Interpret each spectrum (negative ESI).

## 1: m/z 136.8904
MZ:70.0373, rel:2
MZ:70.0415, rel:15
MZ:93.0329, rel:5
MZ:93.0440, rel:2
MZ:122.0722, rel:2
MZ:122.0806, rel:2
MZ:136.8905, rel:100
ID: No confident match or formula. RT = 4.8 min CE 21.5.

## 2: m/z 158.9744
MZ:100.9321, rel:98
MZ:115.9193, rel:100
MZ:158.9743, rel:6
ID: Reads as inorganic or metal-containing ion. Confidence 0.80. RT = 4.8 min CE 21.5.

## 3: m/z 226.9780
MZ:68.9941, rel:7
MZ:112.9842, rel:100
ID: Reads as inorganic or metal-containing ion. This scan alone may not settle the call. Confidence 0.78. RT = 4.8 min CE 21.5.

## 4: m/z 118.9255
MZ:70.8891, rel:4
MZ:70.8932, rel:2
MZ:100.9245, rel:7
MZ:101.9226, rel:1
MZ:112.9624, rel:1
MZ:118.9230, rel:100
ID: Reads as inorganic or metal-containing ion. This scan alone may not settle the call. Confidence 0.78. The spectrum may be mixed. RT = 4.8 min CE 21.5.

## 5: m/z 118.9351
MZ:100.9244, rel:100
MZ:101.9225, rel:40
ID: Reads as inorganic or metal-containing ion. This scan alone may not settle the call. Confidence 0.78. The spectrum may be mixed. RT = 4.8 min CE 21.5.

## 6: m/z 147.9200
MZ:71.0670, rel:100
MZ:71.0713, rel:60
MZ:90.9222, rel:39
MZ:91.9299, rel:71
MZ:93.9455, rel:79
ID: Reads as inorganic or metal-containing ion. This scan alone may not settle the call. Confidence 0.78. RT = 4.8 min CE 21.5.

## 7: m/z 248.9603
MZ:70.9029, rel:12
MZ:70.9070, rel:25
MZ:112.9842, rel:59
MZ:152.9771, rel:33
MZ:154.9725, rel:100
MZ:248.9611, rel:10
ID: Reads as inorganic or metal-containing ion. Confidence 0.80. RT = 4.8 min CE 21.5.

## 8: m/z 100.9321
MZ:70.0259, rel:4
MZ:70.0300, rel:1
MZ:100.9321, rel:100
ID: Reads as inorganic or metal-containing ion. This scan alone may not settle the call. Confidence 0.78. RT = 4.9 min CE 21.5.

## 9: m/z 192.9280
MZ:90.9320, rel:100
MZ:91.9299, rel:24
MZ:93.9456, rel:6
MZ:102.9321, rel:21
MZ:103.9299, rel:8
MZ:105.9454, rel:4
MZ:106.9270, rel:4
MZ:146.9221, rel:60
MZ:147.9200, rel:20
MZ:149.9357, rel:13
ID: Reads as inorganic or metal-containing ion. Confidence 0.80. RT = 4.9 min CE 21.5.

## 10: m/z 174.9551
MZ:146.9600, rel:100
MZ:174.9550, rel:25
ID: Reads as inorganic or metal-containing ion. Confidence 0.80. RT = 4.9 min CE 21.5.

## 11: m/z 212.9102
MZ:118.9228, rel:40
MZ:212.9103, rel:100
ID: Reads as inorganic or metal-containing ion. Confidence 0.80. RT = 4.9 min CE 21.5.

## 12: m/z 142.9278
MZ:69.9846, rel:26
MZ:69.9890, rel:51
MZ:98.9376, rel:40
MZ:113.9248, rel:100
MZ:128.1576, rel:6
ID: Reads as inorganic or metal-containing ion. Confidence 0.80. RT = 4.9 min CE 21.5.

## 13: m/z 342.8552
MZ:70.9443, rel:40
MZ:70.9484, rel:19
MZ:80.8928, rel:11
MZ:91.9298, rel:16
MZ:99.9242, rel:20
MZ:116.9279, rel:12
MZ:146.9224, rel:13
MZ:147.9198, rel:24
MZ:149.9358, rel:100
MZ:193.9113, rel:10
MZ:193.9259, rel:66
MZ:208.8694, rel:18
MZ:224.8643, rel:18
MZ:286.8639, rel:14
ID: Reads as inorganic or metal-containing ion. Confidence 0.80. RT = 4.9 min CE 21.5.

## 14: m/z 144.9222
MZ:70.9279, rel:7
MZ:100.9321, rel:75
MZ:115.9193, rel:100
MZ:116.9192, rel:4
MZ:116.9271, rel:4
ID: Reads as inorganic or metal-containing ion. Confidence 0.80. RT = 4.9 min CE 21.5.

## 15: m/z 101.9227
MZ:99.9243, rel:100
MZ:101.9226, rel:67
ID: Reads as inorganic or metal-containing ion. This scan alone may not settle the call. Confidence 0.78. The spectrum may be mixed. RT = 4.9 min CE 21.5.

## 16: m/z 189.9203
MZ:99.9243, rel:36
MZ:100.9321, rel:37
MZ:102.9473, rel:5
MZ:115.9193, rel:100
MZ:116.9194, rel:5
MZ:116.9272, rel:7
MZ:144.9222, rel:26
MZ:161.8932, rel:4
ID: Reads as inorganic or metal-containing ion. Confidence 0.80. RT = 5.0 min CE 21.5.

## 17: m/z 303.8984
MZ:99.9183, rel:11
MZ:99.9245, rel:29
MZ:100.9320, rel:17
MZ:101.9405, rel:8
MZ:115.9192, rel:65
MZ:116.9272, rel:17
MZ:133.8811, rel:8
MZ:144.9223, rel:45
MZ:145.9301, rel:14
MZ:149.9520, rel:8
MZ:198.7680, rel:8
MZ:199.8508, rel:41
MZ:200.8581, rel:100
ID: Reads as inorganic or metal-containing ion. Confidence 0.80. RT = 5.0 min CE 21.5.

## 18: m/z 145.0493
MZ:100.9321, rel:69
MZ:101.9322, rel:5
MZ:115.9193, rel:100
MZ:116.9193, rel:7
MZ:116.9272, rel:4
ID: Reads as inorganic or metal-containing ion. Confidence 0.80. The spectrum may be mixed. RT = 5.0 min CE 21.5.

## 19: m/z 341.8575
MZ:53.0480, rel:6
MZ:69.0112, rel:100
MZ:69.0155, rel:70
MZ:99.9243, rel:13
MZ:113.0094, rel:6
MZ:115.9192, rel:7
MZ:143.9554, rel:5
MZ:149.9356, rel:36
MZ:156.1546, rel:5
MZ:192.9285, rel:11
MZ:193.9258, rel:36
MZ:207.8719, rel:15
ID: Reads as inorganic or metal-containing ion. This scan alone may not settle the call. Confidence 0.78. RT = 5.0 min CE 21.5.

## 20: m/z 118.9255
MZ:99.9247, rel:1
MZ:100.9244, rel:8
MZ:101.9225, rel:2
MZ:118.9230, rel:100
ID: Reads as inorganic or metal-containing ion. Confidence 0.80. RT = 5.0 min CE 21.5.

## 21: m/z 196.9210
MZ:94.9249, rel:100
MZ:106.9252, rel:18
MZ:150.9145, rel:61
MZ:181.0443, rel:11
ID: Reads as inorganic or metal-containing ion. This scan alone may not settle the call. Confidence 0.78. RT = 5.0 min CE 21.5.

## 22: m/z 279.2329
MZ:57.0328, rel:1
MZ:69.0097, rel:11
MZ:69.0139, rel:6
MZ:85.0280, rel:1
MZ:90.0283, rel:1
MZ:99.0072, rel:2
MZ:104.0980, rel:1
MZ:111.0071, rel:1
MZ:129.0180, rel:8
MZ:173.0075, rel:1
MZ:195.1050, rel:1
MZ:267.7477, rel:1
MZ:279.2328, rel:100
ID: Ion formula probably C18H31O2-. RT = 5.0 min CE 21.5.

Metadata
Organism or sample type: Solanum lycopersicum
Acquired on: Thermo Q Exactive Plus Orbitrap
Material: roots
Strain: Moneymaker
Treatment: hypoxia (48 h waterlogging)
Extract: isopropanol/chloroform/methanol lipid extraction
Method: C30 reversed phase, negative mode
Sample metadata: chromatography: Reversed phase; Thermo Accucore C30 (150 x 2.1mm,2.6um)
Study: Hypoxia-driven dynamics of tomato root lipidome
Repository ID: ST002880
